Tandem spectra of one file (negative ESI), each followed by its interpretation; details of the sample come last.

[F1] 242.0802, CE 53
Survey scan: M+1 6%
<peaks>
(78.959 100.0) "O3P- (loss of C7H17NO3)"
(168.044 4.0) "C4H11NO4P- (loss of C3H6O2)"
(242.080 6.9) "precursor"
</peaks>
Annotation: C7H17NO6P-; most likely C7H18NO6P as [M-H]-. No structure assigned. This scan alone may not settle the call. Observed at 14.2 min.
Chance of each structure for C7H18NO6P [M-H]-: CN(C)CCOP(=O)(O)OCC(O)CO: 0.30; not listed: 0.70

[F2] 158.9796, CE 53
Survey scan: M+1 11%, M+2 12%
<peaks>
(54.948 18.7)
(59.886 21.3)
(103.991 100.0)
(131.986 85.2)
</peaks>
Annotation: Reads as inorganic or metal-containing ion. Observed at 14.7 min.

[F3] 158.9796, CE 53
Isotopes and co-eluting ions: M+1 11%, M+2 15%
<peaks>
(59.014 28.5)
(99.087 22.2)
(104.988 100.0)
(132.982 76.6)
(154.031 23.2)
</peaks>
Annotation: Reads as inorganic or metal-containing ion. This scan alone may not settle the call. Observed at 15.0 min.

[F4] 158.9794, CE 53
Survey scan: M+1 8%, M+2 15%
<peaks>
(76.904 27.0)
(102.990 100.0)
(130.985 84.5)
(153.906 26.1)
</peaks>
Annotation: Reads as inorganic or metal-containing ion. Observed at 16.1 min.

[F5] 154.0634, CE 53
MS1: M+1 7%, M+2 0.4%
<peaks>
(67.030 45.4) "C3H3N2- (loss of C3H5NO2)"
(71.049 30.5)
(91.976 37.7)
(93.047 100.0) "C5H5N2- (loss of CH3NO2)"
(95.054 62.7)
(118.131 30.8)
(139.042 42.6)
</peaks>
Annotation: Ion formula probably C6H8N3O2-. Observed at 16.1 min.

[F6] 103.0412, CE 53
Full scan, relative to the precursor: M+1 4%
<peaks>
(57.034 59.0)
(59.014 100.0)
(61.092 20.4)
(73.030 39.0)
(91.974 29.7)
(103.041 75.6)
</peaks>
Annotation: No formula scored well. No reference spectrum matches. Observed at 16.3 min.

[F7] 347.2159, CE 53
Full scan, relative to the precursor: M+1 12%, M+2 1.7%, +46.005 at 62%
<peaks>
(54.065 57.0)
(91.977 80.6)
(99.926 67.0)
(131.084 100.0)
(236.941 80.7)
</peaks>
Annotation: Ion formula probably C12H27N8O4-. This ion alone may not settle the call. Some main peaks are unassigned, so the spectrum may be mixed. Observed at 16.5 min.

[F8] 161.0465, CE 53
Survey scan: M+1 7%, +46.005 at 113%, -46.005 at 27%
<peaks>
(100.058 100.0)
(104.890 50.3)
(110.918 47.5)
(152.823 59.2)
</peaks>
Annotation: Ion formula probably C7H5N4O-. This ion alone may not settle the call. Some main peaks are unassigned, so the spectrum may be mixed. Observed at 16.8 min.

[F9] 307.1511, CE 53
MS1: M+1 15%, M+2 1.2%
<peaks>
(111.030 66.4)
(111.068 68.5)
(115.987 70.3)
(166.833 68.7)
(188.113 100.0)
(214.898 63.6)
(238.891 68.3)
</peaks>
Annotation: Ion formula C12H23N2O7-; adduct and structure open. This scan alone may not settle the call. Observed at 18.1 min.

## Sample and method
Sample origin: Rattus norvegicus
MS platform: Thermo Q Exactive Orbitrap
Preparation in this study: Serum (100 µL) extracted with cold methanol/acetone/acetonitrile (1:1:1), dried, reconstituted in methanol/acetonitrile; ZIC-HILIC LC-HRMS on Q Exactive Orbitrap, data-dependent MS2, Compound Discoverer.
Material: serum
Health: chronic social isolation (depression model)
Dose: 15 mg/kg/day
Treatment: fluoxetine
Time: 3 weeks treatment
Study: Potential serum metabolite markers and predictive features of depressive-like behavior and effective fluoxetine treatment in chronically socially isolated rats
